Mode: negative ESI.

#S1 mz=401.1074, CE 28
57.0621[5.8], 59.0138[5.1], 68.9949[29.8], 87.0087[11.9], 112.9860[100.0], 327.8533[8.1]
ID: Best ion formula, uncertain: C15H20F3O9-. This ion alone may not settle the call. The spectrum may be mixed. Retention 758 s.
Annotated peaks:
- m/z 112.9860 C2F3O2-
- m/z 87.0087 C3H3O3-
- m/z 68.9949 CF3-
- m/z 59.0138 C2H3O2-

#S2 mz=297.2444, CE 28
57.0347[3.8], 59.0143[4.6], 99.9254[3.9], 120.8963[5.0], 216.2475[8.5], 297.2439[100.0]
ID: Best ion formula, uncertain: C18H33O3-. The spectrum may be mixed. Retention 767 s.

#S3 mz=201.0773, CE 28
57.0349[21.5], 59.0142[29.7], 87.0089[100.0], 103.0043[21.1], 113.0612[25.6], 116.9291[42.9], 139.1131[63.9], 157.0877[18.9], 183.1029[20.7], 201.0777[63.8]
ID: Best ion formula, uncertain: C9H13O5-. This spectrum alone may not be enough to confirm it. The spectrum may be mixed. Retention 768 s.
Annotated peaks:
- m/z 201.0777 C9H13O5- (precursor)
- m/z 157.0877 C8H13O3- (loss of CO2)
- m/z 113.0612 C6H9O2- (loss of C3H4O3)
- m/z 103.0043 C3H3O4- (loss of C6H10O)
- m/z 87.0089 C3H3O3- (loss of C6H10O2)
- m/z 59.0142 C2H3O2- (loss of C7H10O3)
- m/z 57.0349 C3H5O- (loss of C6H8O4)

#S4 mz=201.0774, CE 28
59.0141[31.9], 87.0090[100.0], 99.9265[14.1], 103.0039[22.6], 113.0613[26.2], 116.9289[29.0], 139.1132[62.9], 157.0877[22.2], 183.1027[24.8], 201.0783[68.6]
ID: Best ion formula, uncertain: C9H13O5-. This scan alone may not settle the call. The spectrum may be mixed. Retention 759 s.
Annotated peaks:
- m/z 201.0783 C9H13O5- (precursor)
- m/z 157.0877 C8H13O3- (loss of CO2)
- m/z 113.0613 C6H9O2- (loss of C3H4O3)
- m/z 103.0039 C3H3O4- (loss of C6H10O)
- m/z 87.0090 C3H3O3- (loss of C6H10O2)
- m/z 59.0141 C2H3O2- (loss of C7H10O3)

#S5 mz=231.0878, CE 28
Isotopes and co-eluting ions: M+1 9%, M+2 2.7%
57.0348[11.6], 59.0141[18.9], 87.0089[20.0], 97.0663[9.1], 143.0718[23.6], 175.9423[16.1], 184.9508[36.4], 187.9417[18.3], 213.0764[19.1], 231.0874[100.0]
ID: Ion formula C10H15O6-; adduct and structure open. Retention 762 s.
Annotated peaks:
- m/z 231.0874 C10H15O6- (precursor)
- m/z 213.0764 C10H13O5- (loss of H2O)
- m/z 143.0718 C7H11O3- (loss of C3H4O3)
- m/z 97.0663 C6H9O- (loss of C4H6O5)
- m/z 87.0089 C3H3O3- (loss of C7H12O3)
- m/z 59.0141 C2H3O2- (loss of C8H12O4)
- m/z 57.0348 C3H5O- (loss of C7H10O5)

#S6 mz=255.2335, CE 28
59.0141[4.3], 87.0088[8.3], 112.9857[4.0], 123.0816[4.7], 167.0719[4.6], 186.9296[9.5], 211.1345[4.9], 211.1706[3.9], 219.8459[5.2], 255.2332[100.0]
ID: Best ion formula, uncertain: C16H31O2-. May be an in-source fragment. The spectrum may be mixed. Retention 759 s.

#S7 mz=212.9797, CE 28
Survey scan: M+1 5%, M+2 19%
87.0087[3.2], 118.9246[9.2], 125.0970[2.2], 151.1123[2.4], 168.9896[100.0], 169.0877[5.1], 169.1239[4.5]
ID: [M-H]- of C4HF7O2; best candidate, uncertain: PFBA, O=C(O)C(F)(F)C(F)(F)C(F)(F)F. Retention 763 s.
Annotated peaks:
- m/z 168.9896 C3F7- (loss of CO2)
Structure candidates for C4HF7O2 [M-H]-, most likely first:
- 0.57 PFBA, O=C(O)C(F)(F)C(F)(F)C(F)(F)F
- 0.43 not listed

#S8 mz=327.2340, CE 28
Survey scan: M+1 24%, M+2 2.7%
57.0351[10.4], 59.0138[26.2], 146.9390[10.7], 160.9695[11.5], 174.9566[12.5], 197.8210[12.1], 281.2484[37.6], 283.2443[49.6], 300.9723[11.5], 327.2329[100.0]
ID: Tentatively the lipid FA 22:6 (C22H32O2, [M-H]-). Retention 762 s.
Annotated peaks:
- m/z 327.2329 C22H31O2- (precursor)
- m/z 283.2443 C21H31- (loss of CO2)
- m/z 59.0138 C2H3O2-
- m/z 57.0351 C3H5O-

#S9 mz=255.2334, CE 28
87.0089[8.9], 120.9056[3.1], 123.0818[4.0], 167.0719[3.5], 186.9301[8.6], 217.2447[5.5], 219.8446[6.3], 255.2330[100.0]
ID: Best ion formula, uncertain: C16H31O2-. May be an in-source fragment. The spectrum may be mixed. Retention 767 s.

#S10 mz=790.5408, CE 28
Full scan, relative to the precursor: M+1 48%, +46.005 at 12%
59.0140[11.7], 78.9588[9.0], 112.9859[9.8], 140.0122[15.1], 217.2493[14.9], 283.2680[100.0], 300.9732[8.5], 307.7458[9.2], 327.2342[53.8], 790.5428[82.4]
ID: Ion formula C45H77NO8P-; adduct and structure open. This scan alone may not settle the call. Retention 761 s.

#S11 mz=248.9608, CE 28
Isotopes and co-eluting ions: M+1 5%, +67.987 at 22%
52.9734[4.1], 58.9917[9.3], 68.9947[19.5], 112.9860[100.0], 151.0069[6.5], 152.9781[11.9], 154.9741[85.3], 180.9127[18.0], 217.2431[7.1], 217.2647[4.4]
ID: Reads as inorganic or metal-containing ion. Retention 758 s.

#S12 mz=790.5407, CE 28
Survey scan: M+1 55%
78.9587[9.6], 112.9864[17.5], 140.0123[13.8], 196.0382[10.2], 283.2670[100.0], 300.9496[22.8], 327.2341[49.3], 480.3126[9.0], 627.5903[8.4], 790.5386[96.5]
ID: Ion formula C45H77NO8P-; adduct and structure open. Retention 769 s.

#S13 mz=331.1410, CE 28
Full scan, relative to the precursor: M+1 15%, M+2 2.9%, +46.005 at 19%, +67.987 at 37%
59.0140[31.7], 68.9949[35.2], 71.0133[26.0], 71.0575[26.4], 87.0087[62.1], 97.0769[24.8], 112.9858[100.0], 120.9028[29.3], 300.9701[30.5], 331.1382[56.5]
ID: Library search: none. Formula: undetermined. Low-mass fragments fit 97.0769 C5H9N2-, 87.0087 C3H3O3-, 71.0133 C3H3O2-, 59.0140 C2H3O2-. Retention 771 s.

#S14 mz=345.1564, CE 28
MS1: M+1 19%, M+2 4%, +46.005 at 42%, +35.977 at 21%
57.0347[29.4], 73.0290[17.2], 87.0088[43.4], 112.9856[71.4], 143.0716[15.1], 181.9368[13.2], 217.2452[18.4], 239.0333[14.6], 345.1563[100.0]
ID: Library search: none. Formula: undetermined. Low-mass fragments fit 143.0716 C7H11O3-, 87.0088 C3H3O3-, 57.0347 C3H5O-. Retention 764 s.

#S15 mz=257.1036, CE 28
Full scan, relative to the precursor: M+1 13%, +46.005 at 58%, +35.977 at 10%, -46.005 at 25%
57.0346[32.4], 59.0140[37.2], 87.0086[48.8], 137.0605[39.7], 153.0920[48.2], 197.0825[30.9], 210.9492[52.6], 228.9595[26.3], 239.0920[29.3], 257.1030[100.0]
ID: Ion formula C12H17O6-; adduct and structure open. Retention 759 s.
Annotated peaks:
- m/z 257.1030 C12H17O6- (precursor)
- m/z 239.0920 C12H15O5- (loss of H2O)
- m/z 197.0825 C10H13O4- (loss of C2H4O2)
- m/z 153.0920 C9H13O2- (loss of C3H4O4)
- m/z 137.0605 C8H9O2- (loss of C4H8O4)
- m/z 87.0086 C3H3O3- (loss of C9H14O3)
- m/z 59.0140 C2H3O2- (loss of C10H14O4)
- m/z 57.0346 C3H5O-

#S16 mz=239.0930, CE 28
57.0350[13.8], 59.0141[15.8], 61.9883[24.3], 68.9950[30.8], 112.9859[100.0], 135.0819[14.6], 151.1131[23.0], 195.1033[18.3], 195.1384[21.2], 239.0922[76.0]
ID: Ion formula C12H15O5-; adduct and structure open. This ion alone may not settle the call. The spectrum may be mixed. Retention 761 s.

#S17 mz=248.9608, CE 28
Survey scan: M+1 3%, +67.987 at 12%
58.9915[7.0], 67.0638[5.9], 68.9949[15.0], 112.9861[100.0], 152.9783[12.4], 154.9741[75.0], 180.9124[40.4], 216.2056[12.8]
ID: Reads as inorganic or metal-containing ion. Retention 775 s.

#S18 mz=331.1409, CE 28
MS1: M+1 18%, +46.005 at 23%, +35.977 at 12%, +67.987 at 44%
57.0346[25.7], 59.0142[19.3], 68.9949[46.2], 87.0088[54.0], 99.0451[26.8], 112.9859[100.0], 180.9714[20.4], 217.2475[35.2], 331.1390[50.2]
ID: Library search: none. Formula: undetermined. Low-mass fragments fit 99.0451 C5H7O2-, 87.0088 C3H3O3-, 59.0142 C2H3O2-, 57.0346 C3H5O-. Retention 755 s.

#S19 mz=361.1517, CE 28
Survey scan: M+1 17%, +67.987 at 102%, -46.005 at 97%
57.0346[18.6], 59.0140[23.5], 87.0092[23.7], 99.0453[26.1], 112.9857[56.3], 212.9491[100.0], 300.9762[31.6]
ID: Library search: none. Formula: undetermined. Low-mass fragments fit 99.0453 C5H7O2-, 87.0092 C3H3O3-, 59.0140 C2H3O2-, 57.0346 C3H5O-. Retention 756 s.

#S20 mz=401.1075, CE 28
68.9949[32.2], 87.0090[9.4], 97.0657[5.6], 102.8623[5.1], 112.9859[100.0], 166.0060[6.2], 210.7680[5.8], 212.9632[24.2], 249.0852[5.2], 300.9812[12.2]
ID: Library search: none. Formula: undetermined. Low-mass fragments fit 97.0657 C6H9O-, 87.0090 C3H3O3-. The spectrum may be mixed. Retention 770 s.

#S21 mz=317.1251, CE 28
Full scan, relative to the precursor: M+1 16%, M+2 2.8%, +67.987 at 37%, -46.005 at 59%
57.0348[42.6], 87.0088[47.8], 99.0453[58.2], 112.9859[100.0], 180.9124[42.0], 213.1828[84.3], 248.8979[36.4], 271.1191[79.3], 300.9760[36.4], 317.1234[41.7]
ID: Ion formula C14H21O8-; adduct and structure open. This ion alone may not settle the call. Retention 757 s.

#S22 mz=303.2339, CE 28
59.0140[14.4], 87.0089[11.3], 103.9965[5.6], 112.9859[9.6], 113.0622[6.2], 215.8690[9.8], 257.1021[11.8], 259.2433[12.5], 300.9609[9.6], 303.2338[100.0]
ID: Best ion formula, uncertain: C20H31O2-. This scan alone may not settle the call. The spectrum may be mixed. Retention 774 s.

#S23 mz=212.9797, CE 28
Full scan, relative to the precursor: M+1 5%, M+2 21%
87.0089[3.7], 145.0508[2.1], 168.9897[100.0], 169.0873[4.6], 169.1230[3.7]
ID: [M-H]- of C4HF7O2; best candidate, uncertain: PFBA, O=C(O)C(F)(F)C(F)(F)C(F)(F)F. Retention 755 s.
Annotated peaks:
- m/z 168.9897 C3F7- (loss of CO2)
Structure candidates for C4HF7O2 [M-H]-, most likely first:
- 0.58 PFBA, O=C(O)C(F)(F)C(F)(F)C(F)(F)F
- 0.42 not listed

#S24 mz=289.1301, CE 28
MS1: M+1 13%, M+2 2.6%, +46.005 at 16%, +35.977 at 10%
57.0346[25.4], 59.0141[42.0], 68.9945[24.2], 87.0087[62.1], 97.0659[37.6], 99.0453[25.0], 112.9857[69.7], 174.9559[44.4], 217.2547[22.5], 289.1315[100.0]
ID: Best ion formula, uncertain: C13H21O7-. This ion alone may not settle the call. Retention 760 s.
Annotated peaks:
- m/z 289.1315 C13H21O7- (precursor)
- m/z 99.0453 C5H7O2- (loss of C8H14O5)
- m/z 97.0659 C6H9O- (loss of C7H12O6)
- m/z 87.0087 C3H3O3-
- m/z 59.0141 C2H3O2-
- m/z 57.0346 C3H5O-

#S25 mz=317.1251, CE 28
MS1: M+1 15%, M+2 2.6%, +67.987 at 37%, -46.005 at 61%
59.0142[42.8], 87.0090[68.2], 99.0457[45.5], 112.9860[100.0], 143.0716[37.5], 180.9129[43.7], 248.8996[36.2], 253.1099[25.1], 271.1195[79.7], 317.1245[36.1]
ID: Best ion formula, uncertain: C14H21O8-. This spectrum alone may not be enough to confirm it. Retention 773 s.
Annotated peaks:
- m/z 317.1245 C14H21O8- (precursor)
- m/z 271.1195 C13H19O6- (loss of CH2O2)
- m/z 143.0716 C7H11O3- (loss of C7H10O5)
- m/z 99.0457 C5H7O2-
- m/z 87.0090 C3H3O3-
- m/z 59.0142 C2H3O2-

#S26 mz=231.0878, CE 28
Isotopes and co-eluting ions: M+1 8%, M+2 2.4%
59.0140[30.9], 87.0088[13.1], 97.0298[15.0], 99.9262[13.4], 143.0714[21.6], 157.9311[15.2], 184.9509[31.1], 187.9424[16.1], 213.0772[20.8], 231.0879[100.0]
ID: Ion formula C10H15O6-; adduct and structure open. Retention 771 s.
Annotated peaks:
- m/z 231.0879 C10H15O6- (precursor)
- m/z 213.0772 C10H13O5- (loss of H2O)
- m/z 143.0714 C7H11O3- (loss of C3H4O3)
- m/z 97.0298 C5H5O2- (loss of C5H10O4)
- m/z 87.0088 C3H3O3- (loss of C7H12O3)
- m/z 59.0140 C2H3O2- (loss of C8H12O4)

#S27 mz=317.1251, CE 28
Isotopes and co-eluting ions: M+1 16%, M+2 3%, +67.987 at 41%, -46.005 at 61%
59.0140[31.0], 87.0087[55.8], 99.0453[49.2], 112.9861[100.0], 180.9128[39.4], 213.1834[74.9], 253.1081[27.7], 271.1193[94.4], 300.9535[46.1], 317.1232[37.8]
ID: Best ion formula, uncertain: C14H21O8-. This ion alone may not settle the call. Retention 765 s.
Annotated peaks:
- m/z 317.1232 C14H21O8- (precursor)
- m/z 271.1193 C13H19O6- (loss of CH2O2)
- m/z 253.1081 C13H17O5- (loss of CH2O2 + H2O)
- m/z 99.0453 C5H7O2-
- m/z 87.0087 C3H3O3-
- m/z 59.0140 C2H3O2-

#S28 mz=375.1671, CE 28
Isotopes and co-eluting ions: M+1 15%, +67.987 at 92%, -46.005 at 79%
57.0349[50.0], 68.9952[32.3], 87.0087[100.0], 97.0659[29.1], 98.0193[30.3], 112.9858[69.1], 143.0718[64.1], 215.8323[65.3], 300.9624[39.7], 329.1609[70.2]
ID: Best ion formula, uncertain: C17H27O9-. This scan alone may not settle the call. Retention 768 s.
Annotated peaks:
- m/z 329.1609 C16H25O7- (loss of CH2O2)
- m/z 143.0718 C7H11O3-
- m/z 97.0659 C6H9O-
- m/z 87.0087 C3H3O3-
- m/z 57.0349 C3H5O-

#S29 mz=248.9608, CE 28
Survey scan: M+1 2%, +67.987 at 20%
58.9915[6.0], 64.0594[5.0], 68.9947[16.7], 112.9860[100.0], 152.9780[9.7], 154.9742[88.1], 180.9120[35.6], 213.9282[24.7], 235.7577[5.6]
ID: Reads as inorganic or metal-containing ion. Retention 766 s.

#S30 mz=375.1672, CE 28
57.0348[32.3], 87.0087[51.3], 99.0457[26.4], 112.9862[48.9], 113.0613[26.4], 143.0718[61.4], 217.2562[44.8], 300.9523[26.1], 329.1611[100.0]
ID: Best ion formula, uncertain: C17H27O9-. This scan alone may not settle the call. The spectrum may be mixed. Retention 760 s.
Annotated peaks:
- m/z 329.1611 C16H25O7- (loss of CH2O2)
- m/z 143.0718 C7H11O3-
- m/z 113.0613 C6H9O2-
- m/z 99.0457 C5H7O2-
- m/z 87.0087 C3H3O3-
- m/z 57.0348 C3H5O-

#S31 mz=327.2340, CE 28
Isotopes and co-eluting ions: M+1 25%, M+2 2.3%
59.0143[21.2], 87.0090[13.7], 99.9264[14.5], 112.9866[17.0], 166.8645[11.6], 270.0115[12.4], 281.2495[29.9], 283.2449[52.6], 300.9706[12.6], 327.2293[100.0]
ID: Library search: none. Formula: undetermined. Neutral losses: CO2 to 283.2449. Low-mass fragments fit 87.0090 C3H3O3-, 59.0143 C2H3O2-. Retention 770 s.

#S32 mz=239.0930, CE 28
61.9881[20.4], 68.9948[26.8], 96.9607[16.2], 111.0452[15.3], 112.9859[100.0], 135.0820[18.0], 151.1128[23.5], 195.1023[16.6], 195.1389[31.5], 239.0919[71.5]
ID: Ion formula C12H15O5-; adduct and structure open. This ion alone may not settle the call. Some main peaks are unassigned, so the spectrum may be mixed. The spectrum may be mixed. Retention 770 s.

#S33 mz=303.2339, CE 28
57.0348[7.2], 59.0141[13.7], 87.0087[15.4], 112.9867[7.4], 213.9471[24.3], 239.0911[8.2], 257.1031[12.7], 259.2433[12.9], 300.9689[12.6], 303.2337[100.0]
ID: Best ion formula, uncertain: C20H31O2-. This scan alone may not settle the call. The spectrum may be mixed. Retention 758 s.

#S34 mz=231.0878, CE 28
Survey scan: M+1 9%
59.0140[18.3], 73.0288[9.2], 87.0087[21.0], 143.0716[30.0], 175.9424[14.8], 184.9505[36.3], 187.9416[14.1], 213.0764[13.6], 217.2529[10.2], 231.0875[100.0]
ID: Ion formula C10H15O6-; adduct and structure open. This scan alone may not settle the call. Retention 754 s.
Annotated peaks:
- m/z 231.0875 C10H15O6- (precursor)
- m/z 213.0764 C10H13O5- (loss of H2O)
- m/z 143.0716 C7H11O3- (loss of C3H4O3)
- m/z 87.0087 C3H3O3- (loss of C7H12O3)
- m/z 73.0288 C3H5O2- (loss of C7H10O4)
- m/z 59.0140 C2H3O2- (loss of C8H12O4)

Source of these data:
Organism: Mus musculus
Instrument: Thermo Q Exactive HF hybrid Orbitrap
Medium: standard chow diet
Material: liver
Project: Untargeted lipidomics of WT and Cyp2c44(-/-) mice liver.
